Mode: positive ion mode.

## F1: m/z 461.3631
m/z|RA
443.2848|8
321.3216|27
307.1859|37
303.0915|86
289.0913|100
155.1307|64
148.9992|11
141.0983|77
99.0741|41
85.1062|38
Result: Tentative composition C29H49O4+. This scan alone may not settle the call. Some main peaks are unassigned, so the spectrum may be mixed. Eluted at 19.0 min.

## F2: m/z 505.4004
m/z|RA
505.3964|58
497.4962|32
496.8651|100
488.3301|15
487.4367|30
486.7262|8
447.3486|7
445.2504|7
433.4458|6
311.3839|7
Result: Tentative composition C30H53N2O4+. This scan alone may not settle the call. Some main peaks are unassigned, so the spectrum may be mixed. Eluted at 18.1 min.

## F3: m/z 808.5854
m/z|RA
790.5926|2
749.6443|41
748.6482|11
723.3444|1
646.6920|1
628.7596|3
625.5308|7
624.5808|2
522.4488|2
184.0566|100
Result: Tentative composition C46H83NO8P+. Eluted at 19.1 min.

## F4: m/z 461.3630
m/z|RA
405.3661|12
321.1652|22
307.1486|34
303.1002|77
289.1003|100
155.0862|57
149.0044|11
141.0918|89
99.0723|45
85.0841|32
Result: Ion formula C29H49O4+; adduct and structure open. This scan alone may not settle the call. Some main peaks are unassigned, so the spectrum may be mixed. Eluted at 18.2 min.

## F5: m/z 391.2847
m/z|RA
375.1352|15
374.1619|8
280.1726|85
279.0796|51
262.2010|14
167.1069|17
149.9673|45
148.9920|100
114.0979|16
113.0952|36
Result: Tentative composition C24H39O4+. Some main peaks are unassigned, so the spectrum may be mixed. Eluted at 17.5 min.

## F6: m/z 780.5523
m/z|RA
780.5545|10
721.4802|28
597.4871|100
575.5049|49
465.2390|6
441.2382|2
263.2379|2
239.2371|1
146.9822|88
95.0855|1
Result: C42H80NNaO8P+; most likely C42H80NO8P as [M+Na]+. No structure assigned. Eluted at 18.8 min.
Peak formulas, by exact mass: m/z 780.5545 C42H80NNaO8P+ (precursor); m/z 721.4802 C39H71NaO8P+ (C3H9N lost); m/z 465.2390 C23H39NaO6P+; m/z 146.9822 C2H5NaO4P+

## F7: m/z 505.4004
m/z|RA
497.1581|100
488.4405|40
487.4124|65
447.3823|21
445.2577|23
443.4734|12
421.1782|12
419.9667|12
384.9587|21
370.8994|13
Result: Tentative composition C30H53N2O4+. This scan alone may not settle the call. Some main peaks are unassigned, so the spectrum may be mixed. Eluted at 18.9 min.

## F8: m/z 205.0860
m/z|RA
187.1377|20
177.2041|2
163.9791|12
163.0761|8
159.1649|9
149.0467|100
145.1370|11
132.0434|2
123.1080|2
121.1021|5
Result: Reads as siloxane background ion. Eluted at 18.2 min.

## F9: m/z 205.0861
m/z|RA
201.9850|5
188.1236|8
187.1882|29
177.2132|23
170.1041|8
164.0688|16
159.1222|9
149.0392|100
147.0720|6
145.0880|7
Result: Tentative composition C12H13O3+. Eluted at 18.9 min.

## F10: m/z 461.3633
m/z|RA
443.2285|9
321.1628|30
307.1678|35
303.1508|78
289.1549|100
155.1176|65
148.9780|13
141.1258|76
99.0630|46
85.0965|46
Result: Tentative composition C29H49O4+. This scan alone may not settle the call. Some main peaks are unassigned, so the spectrum may be mixed. Eluted at 18.7 min.

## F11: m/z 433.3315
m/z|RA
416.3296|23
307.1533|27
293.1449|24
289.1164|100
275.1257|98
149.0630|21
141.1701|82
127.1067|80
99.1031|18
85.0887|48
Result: Tentative composition C27H45O4+. This scan alone may not settle the call. Some main peaks are unassigned, so the spectrum may be mixed. Eluted at 17.8 min.

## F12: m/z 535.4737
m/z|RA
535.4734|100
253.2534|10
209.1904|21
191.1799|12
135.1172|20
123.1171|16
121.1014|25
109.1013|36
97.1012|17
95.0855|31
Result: Tentative composition C34H63O4+. Eluted at 17.9 min.
Peak formulas, by exact mass: m/z 535.4734 C34H63O4+ (precursor); m/z 253.2534 C17H33O+; m/z 209.1904 C14H25O+; m/z 191.1799 C14H23+; m/z 135.1172 C10H15+; m/z 123.1171 C9H15+; m/z 121.1014 C9H13+; m/z 109.1013 C8H13+; m/z 97.1012 C7H13+; m/z 95.0855 C7H11+

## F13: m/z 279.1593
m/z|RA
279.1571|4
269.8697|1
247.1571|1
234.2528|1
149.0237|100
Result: C16H23O4+; most likely C16H22O4 as [M+H]+. No structure assigned. Eluted at 18.2 min.
Candidates for C16H22O4 [M+H]+, with the chance of each: Dibutyl phthalate, CCCCOC(=O)c1ccccc1C(=O)OCCCC (0.30); Octyl hydrogen phthalate, CCCCCCCCOC(=O)c1ccccc1C(=O)O (0.05); Diisobutyl phthalate, CC(C)COC(=O)c1ccccc1C(=O)OCC(C)C (0.05); something else (0.60)
Peak formulas, by exact mass: m/z 279.1571 C16H23O4+ (precursor); m/z 149.0237 C8H5O3+ (C8H18O lost)

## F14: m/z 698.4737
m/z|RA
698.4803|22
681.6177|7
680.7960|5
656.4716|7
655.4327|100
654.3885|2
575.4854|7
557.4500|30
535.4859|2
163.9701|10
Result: C36H70NNaO8P+; most likely C36H70NO8P as [M+Na]+. No structure assigned. This scan alone may not settle the call. Eluted at 18.0 min.
Peak formulas, by exact mass: m/z 698.4803 C36H70NNaO8P+ (precursor); m/z 655.4327 C34H65NaO8P+ (C2H5N lost)

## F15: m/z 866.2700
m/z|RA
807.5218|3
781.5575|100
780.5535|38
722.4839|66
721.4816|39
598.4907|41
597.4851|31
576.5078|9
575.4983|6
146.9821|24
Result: Reads as siloxane background ion. This scan alone may not settle the call. Eluted at 18.9 min.

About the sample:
Organism or sample type: Homo sapiens
Acquired on: LTQ Velos ETD
Material: cerebrospinal fluid
Method: LC-MS/MS lipidomics, positive mode
Clinical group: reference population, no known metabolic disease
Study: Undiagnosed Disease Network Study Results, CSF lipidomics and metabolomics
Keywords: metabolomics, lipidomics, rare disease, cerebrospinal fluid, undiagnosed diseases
